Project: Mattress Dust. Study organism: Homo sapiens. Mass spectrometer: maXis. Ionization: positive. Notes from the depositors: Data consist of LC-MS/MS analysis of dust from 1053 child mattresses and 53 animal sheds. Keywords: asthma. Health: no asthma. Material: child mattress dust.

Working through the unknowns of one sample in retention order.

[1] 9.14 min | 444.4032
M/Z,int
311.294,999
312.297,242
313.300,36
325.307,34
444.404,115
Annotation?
Best ion formula, uncertain: C26H54NO4+. Confidence 0.68.
Peak formulas, by exact mass: 311.294 = C20H39O2+ | 444.404 = precursor
Ranked candidates for C26H54NO4 [M]+: CCCCCCCCCCCCCCCCCC(=O)OCC[N+](C)(C)CCOCCO (in silico) 0.11 | other 0.89

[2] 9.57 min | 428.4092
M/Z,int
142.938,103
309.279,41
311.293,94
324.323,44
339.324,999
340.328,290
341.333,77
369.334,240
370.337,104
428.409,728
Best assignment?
C26H54NO3+; most likely C26H54NO3 as [M]+. No structure assigned. Confidence 0.78.
Peak formulas, by exact mass: 311.293 = C20H39O2+ | 324.323 = C21H42NO+ | 339.324 = C22H43O2+ (loss of C4H11NO) | 369.334 = C23H45O3+ (loss of C3H9N) | 428.409 = precursor
Ranked candidates for C26H54NO3 [M]+: CCCCCCCCCCCCCCCCCCCC(=O)OCC[N+](C)(C)CCO (in silico) 0.17 | other 0.83

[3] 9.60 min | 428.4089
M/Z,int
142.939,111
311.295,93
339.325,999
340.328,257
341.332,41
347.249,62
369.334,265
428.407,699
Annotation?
C26H54NO3+; most likely C26H54NO3 as [M]+. No structure assigned. Confidence 0.78.
Peak formulas, by exact mass: 311.295 = C20H39O2+ | 339.325 = C22H43O2+ (loss of C4H11NO) | 369.334 = C23H45O3+ (loss of C3H9N) | 428.407 = precursor
Ranked candidates for C26H54NO3 [M]+: CCCCCCCCCCCCCCCCCCCC(=O)OCC[N+](C)(C)CCO (in silico) 0.17 | other 0.83

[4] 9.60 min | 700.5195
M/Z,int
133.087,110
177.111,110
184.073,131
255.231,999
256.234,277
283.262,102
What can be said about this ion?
[M+NH4]+ of C35H70O12; a weak lead is CCCCCCCCCCCCCC(=O)OCCOCCOCCOCCOCCOCCOCCOCCOCCOCCOC or something close to it. Confidence 0.68.
Peak formulas, by exact mass: 133.087 = C6H13O3+ | 177.111 = C8H17O4+ | 255.231 = C16H31O2+ | 283.262 = C18H35O2+
Ranked candidates for C35H70O12 [M+NH4]+: CCCCCCCCCCCCCC(=O)OCCOCCOCCOCCOCCOCCOCCOCCOCCOCCOC 0.68 | other 0.32

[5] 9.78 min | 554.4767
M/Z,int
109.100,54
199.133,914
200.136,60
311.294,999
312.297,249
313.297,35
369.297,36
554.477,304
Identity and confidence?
Tentative formulas, best first: C33H64NO5+ 0.58. Assuming C33H64NO5+: main product ions: 311.294 C20H39O2+, 199.133 C11H19O3+, 109.100 C8H13+. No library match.

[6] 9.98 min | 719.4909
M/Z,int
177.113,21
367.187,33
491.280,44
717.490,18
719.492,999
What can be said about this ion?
Best ion formula, uncertain: C36H72NaO12+. This scan alone may not settle the call. Confidence 0.72.
Peak formulas, by exact mass: 177.113 = C8H17O4+ | 491.280 = C22H44NaO10+
Ranked candidates for C36H72O12 [M+Na]+: CCCCCCCCCCCCCCCC(=O)OCCOCCOCCOCCOCCOCCOCCOCCOCCOCCO 0.19 | other 0.81

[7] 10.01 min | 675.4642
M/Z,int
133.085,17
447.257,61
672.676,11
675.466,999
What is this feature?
[M+Na]+ of C34H68O11; a weak lead is CCCCCCCCCCCCCCCC(=O)OCCOCCOCCOCCOCCOCCOCCOCCOCCO or something close to it. Another ion of the same compound would help confirm this. Confidence 0.56.
Peak formulas, by exact mass: 133.085 = C6H13O3+ | 447.257 = C20H40NaO9+ | 675.466 = precursor

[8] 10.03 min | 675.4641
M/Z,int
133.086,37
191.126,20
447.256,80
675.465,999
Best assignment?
[M+Na]+ of C34H68O11; a weak lead is CCCCCCCCCCCCCCCC(=O)OCCOCCOCCOCCOCCOCCOCCOCCOCCO or something close to it. Another ion of the same compound would help confirm this. Confidence 0.58.
Peak formulas, by exact mass: 133.086 = C6H13O3+ | 191.126 = C9H19O4+ | 447.256 = C20H40NaO9+ | 675.465 = precursor

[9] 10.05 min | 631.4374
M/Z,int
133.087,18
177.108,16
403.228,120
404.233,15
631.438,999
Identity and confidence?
Best ion formula, uncertain: C32H64NaO10+. Another ion of the same compound would help confirm this. Confidence 0.66.
Peak formulas, by exact mass: 133.087 = C6H13O3+ | 403.228 = C18H36NaO8+ | 631.438 = precursor

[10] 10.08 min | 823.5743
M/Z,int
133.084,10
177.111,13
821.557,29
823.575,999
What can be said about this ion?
Best ion formula, uncertain: C41H84NaO14+. Another ion of the same compound would help confirm this.

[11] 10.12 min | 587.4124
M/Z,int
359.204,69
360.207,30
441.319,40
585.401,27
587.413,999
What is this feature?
[M+Na]+ of C30H60O9; a weak lead is CCCCCCCCCCCCCCCC(=O)OCCOCCOCCOCCOCCOCCOCCO or something close to it. Another ion of the same compound would help confirm this. Confidence 0.56.
Peak formulas, by exact mass: 359.204 = C16H32NaO7+ | 441.319 = C23H46NaO6+ | 587.413 = precursor

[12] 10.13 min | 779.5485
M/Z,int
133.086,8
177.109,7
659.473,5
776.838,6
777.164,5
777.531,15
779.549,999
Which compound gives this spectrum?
Best ion formula, uncertain: C39H80NaO13+. Another ion of the same compound would help confirm this.

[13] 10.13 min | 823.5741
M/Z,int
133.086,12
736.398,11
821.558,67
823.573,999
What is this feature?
Best ion formula, uncertain: C41H84NaO14+. Another ion of the same compound would help confirm this.

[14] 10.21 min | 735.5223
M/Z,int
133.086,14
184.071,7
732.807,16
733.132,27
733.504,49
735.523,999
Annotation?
The ion is C37H76NaO12+. Another ion of the same compound would help confirm this.

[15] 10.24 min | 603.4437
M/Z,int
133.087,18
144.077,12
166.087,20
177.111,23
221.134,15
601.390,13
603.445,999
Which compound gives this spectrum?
C31H64NaO9+; most likely C31H64O9 as [M+Na]+. No structure assigned. This scan alone may not settle the call. Confidence 0.77.
Peak formulas, by exact mass: 221.134 = C17H17+ | 603.445 = precursor
Ranked candidates for C31H64O9 [M+Na]+: CCCCCCCCCCCCCOCCOCCOCCOCCOCCOCCOCCOCCOCC 0.12 | CCCCCCCCCCCCCCCOCCOCCOCCOCCOCCOCCOCCOCCO 0.04 | CCCCCCCCCCCCOCC(C)OCC(C)OCC(C)OCCOCCOCCOCCOCCO 0.03 | other 0.81

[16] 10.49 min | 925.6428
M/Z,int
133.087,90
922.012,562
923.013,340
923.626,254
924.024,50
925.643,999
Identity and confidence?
Best ion formula, uncertain: C46H94NaO16+. Another ion of the same compound would help confirm this.

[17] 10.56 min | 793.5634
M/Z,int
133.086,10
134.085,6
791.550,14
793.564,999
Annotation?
Best ion formula, uncertain: C40H82NaO13+. Another ion of the same compound would help confirm this.

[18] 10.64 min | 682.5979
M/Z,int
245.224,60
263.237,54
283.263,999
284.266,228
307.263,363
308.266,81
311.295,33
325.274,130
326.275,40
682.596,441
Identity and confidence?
Best ion formula, uncertain: C41H80NO6+. Confidence 0.58.
Peak formulas, by exact mass: 245.224 = C18H29+ | 263.237 = C18H31O+ | 283.263 = C18H35O2+ | 307.263 = C20H35O2+ | 325.274 = C20H37O3+ | 682.596 = precursor

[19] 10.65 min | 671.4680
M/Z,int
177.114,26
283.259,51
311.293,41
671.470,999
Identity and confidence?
Best ion formula, uncertain: C37H67O10+. Another ion of the same compound would help confirm this. Confidence 0.69.
Peak formulas, by exact mass: 311.293 = C20H39O2+ | 671.470 = precursor

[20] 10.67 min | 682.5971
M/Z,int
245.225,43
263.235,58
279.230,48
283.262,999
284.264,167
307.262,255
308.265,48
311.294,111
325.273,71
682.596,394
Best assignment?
Best ion formula, uncertain: C41H80NO6+. Confidence 0.58.
Peak formulas, by exact mass: 245.225 = C18H29+ | 263.235 = C18H31O+ | 279.230 = C18H31O2+ | 283.262 = C18H35O2+ | 307.262 = C20H35O2+ | 311.294 = C20H39O2+ | 325.273 = C20H37O3+ | 682.596 = precursor

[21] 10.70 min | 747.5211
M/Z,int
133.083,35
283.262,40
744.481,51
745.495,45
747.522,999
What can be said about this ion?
Best ion formula, uncertain: C38H76NaO12+. This scan alone may not settle the call.

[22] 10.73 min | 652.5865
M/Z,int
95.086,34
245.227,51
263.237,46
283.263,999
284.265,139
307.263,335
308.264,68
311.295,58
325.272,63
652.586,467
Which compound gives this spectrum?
C40H78NO5+; most likely C40H74O5 as [M+NH4]+. No structure assigned. Confidence 0.74.
Peak formulas, by exact mass: 245.227 = C18H29+ | 263.237 = C18H31O+ | 283.263 = C18H35O2+ | 307.263 = C20H35O2+ | 311.295 = C20H39O2+ | 325.272 = C20H37O3+ | 652.586 = precursor
Ranked candidates for C40H74O5 [M+NH4]+: CCCCCC=CCC=CCCCCCCCC(=O)OCCOCCOC(=O)CCCCCCCCCCCCCCCCC (in silico) 0.16 | other 0.84

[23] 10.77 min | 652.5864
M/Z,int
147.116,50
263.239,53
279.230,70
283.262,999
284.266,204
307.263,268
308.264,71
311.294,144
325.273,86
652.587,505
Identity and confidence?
C40H78NO5+; most likely C40H74O5 as [M+NH4]+. No structure assigned. Confidence 0.74.
Peak formulas, by exact mass: 147.116 = C11H15+ | 263.239 = C18H31O+ | 279.230 = C18H31O2+ | 283.262 = C18H35O2+ | 307.263 = C20H35O2+ | 311.294 = C20H39O2+ | 325.273 = C20H37O3+ | 652.587 = precursor
Ranked candidates for C40H74O5 [M+NH4]+: CCCCCC=CCC=CCCCCCCCC(=O)OCCOCCOC(=O)CCCCCCCCCCCCCCCCC (in silico) 0.16 | other 0.84

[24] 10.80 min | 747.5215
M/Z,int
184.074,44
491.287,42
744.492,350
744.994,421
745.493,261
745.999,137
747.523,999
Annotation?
Best ion formula, uncertain: C38H76NaO12+. This scan alone may not settle the call. Some main peaks are unassigned, so the spectrum may be mixed.

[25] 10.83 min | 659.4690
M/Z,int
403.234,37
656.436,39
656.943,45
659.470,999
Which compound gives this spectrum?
Best ion formula, uncertain: C34H68NaO10+. Another ion of the same compound would help confirm this.

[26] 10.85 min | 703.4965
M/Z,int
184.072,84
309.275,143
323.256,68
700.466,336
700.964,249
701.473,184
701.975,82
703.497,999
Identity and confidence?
Best ion formula, uncertain: C36H72NaO11+. Another ion of the same compound would help confirm this.

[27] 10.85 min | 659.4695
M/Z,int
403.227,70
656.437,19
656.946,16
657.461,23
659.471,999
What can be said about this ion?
Best ion formula, uncertain: C34H68NaO10+. Another ion of the same compound would help confirm this. Confidence 0.71.
Peak formulas, by exact mass: 403.227 = C18H36NaO8+ | 659.471 = precursor

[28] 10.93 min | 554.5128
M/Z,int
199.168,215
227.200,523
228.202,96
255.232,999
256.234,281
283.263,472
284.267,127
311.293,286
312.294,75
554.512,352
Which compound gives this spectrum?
[M+NH4]+ of C34H64O4; a weak lead is FAHFA 34:1, CCCCCCC=CCCCCCCCC(=O)OC(CCCCCCCCC)CCCCCCCC(=O)O or something close to it. Confidence 0.58.
Peak formulas, by exact mass: 199.168 = C12H23O2+ | 227.200 = C14H27O2+ | 255.232 = C16H31O2+ | 283.263 = C18H35O2+ | 311.293 = C20H39O2+ | 554.512 = precursor

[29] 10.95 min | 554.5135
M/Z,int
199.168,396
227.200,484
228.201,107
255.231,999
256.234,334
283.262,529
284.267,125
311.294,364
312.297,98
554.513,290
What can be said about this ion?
[M+NH4]+ of C34H64O4; a weak lead is FAHFA 34:1, CCCCCCC=CCCCCCCCC(=O)OC(CCCCCCCCC)CCCCCCCC(=O)O or something close to it. Confidence 0.58.
Peak formulas, by exact mass: 199.168 = C12H23O2+ | 227.200 = C14H27O2+ | 255.231 = C16H31O2+ | 283.262 = C18H35O2+ | 311.294 = C20H39O2+ | 554.513 = precursor

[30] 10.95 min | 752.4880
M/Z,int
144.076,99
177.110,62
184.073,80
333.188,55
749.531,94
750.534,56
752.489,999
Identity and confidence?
Best ion formula, uncertain: C41H71NO9P+.

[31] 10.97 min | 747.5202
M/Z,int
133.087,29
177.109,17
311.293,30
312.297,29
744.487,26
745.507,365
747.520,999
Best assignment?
Best ion formula, uncertain: C38H76NaO12+.

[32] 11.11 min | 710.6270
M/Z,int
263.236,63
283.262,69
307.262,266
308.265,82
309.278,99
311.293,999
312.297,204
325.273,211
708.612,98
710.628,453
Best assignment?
Best ion formula, uncertain: C43H84NO6+. Confidence 0.51.
Peak formulas, by exact mass: 263.236 = C18H31O+ | 283.262 = C18H35O2+ | 307.262 = C20H35O2+ | 309.278 = C20H37O2+ | 311.293 = C20H39O2+ | 325.273 = C20H37O3+ | 710.628 = precursor

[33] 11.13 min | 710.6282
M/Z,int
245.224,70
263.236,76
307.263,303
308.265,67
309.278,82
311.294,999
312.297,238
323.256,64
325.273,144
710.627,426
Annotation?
Best ion formula, uncertain: C43H84NO6+. Confidence 0.51.
Peak formulas, by exact mass: 245.224 = C18H29+ | 263.236 = C18H31O+ | 307.263 = C20H35O2+ | 309.278 = C20H37O2+ | 311.294 = C20H39O2+ | 323.256 = C20H35O3+ | 325.273 = C20H37O3+ | 710.627 = precursor

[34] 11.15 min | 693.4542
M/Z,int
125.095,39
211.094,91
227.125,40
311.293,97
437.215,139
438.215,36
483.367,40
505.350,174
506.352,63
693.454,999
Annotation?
Best ion formula, uncertain: C37H66NaO10+.
Peak formulas, by exact mass: 311.293 = C20H39O2+ | 437.215 = C21H34NaO8+ | 693.454 = precursor
